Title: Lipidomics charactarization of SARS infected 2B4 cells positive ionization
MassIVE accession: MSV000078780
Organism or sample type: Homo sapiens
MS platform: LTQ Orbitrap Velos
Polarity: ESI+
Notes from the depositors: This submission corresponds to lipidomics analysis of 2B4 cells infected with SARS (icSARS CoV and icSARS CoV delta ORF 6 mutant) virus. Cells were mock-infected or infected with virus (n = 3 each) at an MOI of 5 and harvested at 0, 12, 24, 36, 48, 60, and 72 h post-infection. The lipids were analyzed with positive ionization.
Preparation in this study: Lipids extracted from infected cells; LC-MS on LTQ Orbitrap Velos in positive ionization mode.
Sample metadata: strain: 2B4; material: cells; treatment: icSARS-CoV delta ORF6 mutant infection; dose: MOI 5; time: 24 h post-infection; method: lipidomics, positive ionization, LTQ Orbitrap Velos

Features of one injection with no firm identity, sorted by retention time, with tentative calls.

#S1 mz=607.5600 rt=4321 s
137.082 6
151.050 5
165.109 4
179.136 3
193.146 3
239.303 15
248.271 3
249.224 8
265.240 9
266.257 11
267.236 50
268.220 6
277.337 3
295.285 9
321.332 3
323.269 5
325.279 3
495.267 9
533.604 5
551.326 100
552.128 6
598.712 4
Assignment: The ion is C39H75O4+. A better scan would help confirm this.

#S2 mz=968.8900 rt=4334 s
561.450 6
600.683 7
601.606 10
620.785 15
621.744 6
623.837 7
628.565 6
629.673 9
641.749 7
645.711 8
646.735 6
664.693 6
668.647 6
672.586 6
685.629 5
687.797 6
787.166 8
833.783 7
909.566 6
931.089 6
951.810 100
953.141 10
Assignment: Ion formula probably C63H118NO5+. Another ion of the same compound would help confirm this.

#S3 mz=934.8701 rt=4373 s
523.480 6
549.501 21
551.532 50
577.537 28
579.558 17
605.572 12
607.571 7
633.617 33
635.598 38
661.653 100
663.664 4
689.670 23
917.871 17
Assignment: Ion formula probably C59H116NO6+.

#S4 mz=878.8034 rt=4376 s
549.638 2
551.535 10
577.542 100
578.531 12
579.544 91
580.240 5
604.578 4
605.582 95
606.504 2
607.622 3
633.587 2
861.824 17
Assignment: Ion formula probably C55H106NO6+. The selected precursor is its M+2 isotope peak.

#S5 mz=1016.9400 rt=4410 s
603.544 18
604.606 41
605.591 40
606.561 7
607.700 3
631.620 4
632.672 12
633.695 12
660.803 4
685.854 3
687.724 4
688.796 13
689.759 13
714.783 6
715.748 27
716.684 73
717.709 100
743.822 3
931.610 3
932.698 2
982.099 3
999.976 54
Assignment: Ion formula probably C65H124NO6+. The selected precursor is its M+2 isotope peak.

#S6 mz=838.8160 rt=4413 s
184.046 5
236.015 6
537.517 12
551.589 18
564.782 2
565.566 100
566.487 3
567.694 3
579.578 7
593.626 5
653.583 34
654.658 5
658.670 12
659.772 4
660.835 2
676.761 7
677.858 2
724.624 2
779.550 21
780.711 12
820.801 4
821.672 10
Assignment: Ion formula probably C53H108NO5+. A better scan would help confirm this.

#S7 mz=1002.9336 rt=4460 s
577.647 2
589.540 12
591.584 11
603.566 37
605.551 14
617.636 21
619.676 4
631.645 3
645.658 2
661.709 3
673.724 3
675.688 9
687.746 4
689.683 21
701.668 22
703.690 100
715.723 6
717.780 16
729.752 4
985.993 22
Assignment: Ion formula probably C64H124NO6+.
Peak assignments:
589.540: C38H71NO3+•
603.566: C40H75O3+
703.690: C47H91O3+
717.780: C50H101O+

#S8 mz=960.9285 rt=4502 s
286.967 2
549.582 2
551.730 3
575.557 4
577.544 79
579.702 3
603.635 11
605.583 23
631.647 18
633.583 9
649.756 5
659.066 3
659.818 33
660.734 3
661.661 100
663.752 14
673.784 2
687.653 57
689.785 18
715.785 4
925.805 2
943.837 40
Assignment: Ion formula probably C62H122NO5+. A better scan would help confirm this.

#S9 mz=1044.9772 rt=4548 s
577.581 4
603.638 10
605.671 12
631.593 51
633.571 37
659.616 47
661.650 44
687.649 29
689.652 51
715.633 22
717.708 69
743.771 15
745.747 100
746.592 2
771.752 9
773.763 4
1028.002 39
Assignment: Ion formula probably C67H130NO6+. A better scan would help confirm this.

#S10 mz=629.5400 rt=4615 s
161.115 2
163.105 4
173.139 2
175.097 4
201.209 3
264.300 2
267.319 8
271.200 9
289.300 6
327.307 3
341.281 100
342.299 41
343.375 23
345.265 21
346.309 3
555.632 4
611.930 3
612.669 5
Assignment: Candidate ion formulas, none certain: C36H73N2O6+, score 0.09. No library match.

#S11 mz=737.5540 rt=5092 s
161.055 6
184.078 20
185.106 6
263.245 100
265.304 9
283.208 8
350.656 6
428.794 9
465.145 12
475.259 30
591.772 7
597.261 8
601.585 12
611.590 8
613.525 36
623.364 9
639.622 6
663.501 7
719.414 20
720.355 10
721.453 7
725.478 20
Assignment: Ion formula probably C42H78N2O6P+. Much of the strong signal is not assigned to this ion.

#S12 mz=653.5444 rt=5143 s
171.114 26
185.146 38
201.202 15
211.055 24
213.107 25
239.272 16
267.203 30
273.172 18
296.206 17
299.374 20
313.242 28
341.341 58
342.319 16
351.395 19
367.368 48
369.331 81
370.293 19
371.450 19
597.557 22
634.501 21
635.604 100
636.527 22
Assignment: Ion formula probably C43H73O4+. Much of the strong signal is not assigned to this ion.
